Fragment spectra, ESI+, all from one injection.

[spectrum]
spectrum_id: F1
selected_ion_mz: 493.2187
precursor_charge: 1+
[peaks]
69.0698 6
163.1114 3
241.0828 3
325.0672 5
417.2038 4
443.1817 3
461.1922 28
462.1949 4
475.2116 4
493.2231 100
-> Losses from the precursor: CH4O to 461.1922. Candidate ion formulas, none certain: C22H38O10P+, score 0.56; C27H34NaO7+, score 0.39. The first would be C22H37O10P as [M+H]+. Under C22H38O10P+: fragment formulas: 461.1922 C21H34O9P+, 443.1817 C21H32O8P+, 417.2038 C20H34O7P+, 325.0672 C11H18O9P+, 241.0828 C8H18O6P+, 163.1114 C11H15O+, 69.0698 C5H9+. Observed at 352 s.

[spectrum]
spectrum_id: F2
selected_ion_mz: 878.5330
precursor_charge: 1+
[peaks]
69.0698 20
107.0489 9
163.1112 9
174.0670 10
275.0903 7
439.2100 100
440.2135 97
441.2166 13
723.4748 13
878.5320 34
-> Small ions: 163.1112 C11H15O+, 107.0489 C7H7O+, 69.0698 C5H9+. Observed at 354 s.

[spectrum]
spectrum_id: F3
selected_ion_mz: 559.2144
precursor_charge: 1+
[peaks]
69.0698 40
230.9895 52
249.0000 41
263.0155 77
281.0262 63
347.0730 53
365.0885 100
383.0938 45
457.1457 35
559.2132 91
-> Ion formula probably C27H36NaO11+. This ion alone may not settle the call. (p = 0.57). Observed at 357 s.
Peaks:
  69.0698: C5H9+
  249.0000: C9H6NaO7+
  263.0155: C10H8NaO7+
  281.0262: C10H10NaO8+
  347.0730: C15H16NaO8+
  383.0938: C15H20NaO10+
  457.1457: C22H26NaO9+
  559.2132: C27H36NaO11+ (precursor)

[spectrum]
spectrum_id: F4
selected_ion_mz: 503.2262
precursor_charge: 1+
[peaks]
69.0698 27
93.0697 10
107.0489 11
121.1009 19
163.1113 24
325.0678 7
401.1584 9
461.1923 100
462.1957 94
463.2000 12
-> Small ions: 163.1113 C11H15O+, 107.0489 C7H7O+, 93.0697 C7H9+, 69.0698 C5H9+. Observed at 353 s.

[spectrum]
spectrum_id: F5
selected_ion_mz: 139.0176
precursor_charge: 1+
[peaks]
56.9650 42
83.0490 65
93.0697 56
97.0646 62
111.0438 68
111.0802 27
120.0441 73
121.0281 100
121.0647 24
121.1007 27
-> Unassigned. Observed at 353 s.

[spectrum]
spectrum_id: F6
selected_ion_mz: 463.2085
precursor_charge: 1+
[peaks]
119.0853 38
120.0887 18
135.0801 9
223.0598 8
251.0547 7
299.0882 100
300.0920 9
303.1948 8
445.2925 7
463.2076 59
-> Ion formula probably C26H32NaO6+. A better scan would help confirm this. (p = 0.67). Observed at 348 s.
Peaks:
  119.0853: C9H11+
  135.0801: C9H11O+
  223.0598: C11H11O5+
  251.0547: C12H11O6+
  299.0882: C15H16NaO5+
  303.1948: C19H27O3+
  463.2076: C26H32NaO6+ (precursor)

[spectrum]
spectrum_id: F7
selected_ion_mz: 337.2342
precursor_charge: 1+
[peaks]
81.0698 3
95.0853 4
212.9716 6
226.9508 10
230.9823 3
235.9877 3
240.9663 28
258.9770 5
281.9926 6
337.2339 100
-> Ion formula probably C18H34NaO4+. Observed at 347 s.

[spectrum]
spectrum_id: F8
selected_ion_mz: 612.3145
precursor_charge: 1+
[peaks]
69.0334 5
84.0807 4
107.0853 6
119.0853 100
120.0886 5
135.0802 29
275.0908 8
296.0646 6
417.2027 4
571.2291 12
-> Small ions: 135.0802 C9H11O+, 119.0853 C9H11+, 107.0853 C8H11+, 69.0334 C4H5O+. Observed at 348 s.

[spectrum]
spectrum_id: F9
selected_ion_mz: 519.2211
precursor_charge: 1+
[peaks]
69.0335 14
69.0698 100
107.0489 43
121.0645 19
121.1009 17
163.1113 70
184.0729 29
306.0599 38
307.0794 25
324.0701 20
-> Small ions: 163.1113 C11H15O+, 121.0645 C8H9O+, 107.0489 C7H7O+, 69.0698 C5H9+, 69.0335 C4H5O+. Observed at 357 s.

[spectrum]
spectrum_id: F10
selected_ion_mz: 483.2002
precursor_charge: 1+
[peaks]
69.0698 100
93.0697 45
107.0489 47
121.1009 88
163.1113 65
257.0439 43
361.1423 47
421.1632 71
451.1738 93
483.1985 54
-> Ion formula probably C27H31O8+. (p = 0.88). Observed at 349 s.
Peaks:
  69.0698: C5H9+
  93.0697: C7H9+
  107.0489: C7H7O+
  163.1113: C11H15O+
  257.0439: C14H9O5+
  361.1423: C23H21O4+
  421.1632: C25H25O6+ loss of C2H6O2
  451.1738: C26H27O7+ loss of CH4O
  483.1985: C27H31O8+ (precursor)

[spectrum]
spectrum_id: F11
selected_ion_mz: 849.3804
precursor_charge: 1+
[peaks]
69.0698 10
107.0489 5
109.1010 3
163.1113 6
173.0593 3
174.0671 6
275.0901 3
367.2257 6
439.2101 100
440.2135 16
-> Small ions: 163.1113 C11H15O+, 107.0489 C7H7O+, 69.0698 C5H9+. Observed at 355 s.

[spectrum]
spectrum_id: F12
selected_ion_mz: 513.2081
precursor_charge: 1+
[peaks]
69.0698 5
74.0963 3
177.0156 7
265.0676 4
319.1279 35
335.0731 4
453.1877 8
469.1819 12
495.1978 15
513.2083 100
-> Ion formula probably C26H34NaO9+. (p = 0.58). Observed at 353 s.
Peaks:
  69.0698: C5H9+
  177.0156: C7H6NaO4+
  265.0676: C11H14NaO6+
  335.0731: C14H16NaO8+
  453.1877: C24H30NaO7+ loss of C2H4O2
  469.1819: C24H30NaO8+ loss of C2H4O
  495.1978: C26H32NaO8+ loss of H2O
  513.2083: C26H34NaO9+ (precursor)

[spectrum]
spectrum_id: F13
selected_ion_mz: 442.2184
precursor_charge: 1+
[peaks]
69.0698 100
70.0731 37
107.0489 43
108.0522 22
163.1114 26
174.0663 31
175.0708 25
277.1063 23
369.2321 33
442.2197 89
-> Small ions: 163.1114 C11H15O+, 107.0489 C7H7O+, 69.0698 C5H9+. Observed at 355 s.

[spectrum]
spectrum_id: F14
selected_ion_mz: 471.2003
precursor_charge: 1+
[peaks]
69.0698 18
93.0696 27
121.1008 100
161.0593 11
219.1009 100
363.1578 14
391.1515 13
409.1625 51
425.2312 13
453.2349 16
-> Ion C26H31O8+, likely [M+H]+ of C26H30O8; structure open. (p = 0.81). Observed at 352 s.
Peaks:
  69.0698: C5H9+
  93.0696: C7H9+
  161.0593: C10H9O2+
  219.1009: C13H15O3+
  363.1578: C23H23O4+
  409.1625: C24H25O6+ loss of C2H6O2

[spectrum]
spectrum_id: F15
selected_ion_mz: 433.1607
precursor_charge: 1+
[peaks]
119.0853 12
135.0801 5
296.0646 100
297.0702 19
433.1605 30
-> Ion formula probably C24H26NaO6+. This ion alone may not settle the call. (p = 0.66). Observed at 354 s.
Peaks:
  119.0853: C9H11+
  135.0801: C9H11O+
  296.0646: C15H13NaO5+•
  433.1605: C24H26NaO6+ (precursor)

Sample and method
Sample origin: Alternaria
Acquired on: Q Exactive
Preparation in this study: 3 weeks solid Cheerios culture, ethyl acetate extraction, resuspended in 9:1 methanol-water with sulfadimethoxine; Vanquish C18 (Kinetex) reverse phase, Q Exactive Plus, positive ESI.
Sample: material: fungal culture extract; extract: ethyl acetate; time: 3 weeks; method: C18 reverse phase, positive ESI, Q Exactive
Data set: Chemical and Genetic Fungal Diversity
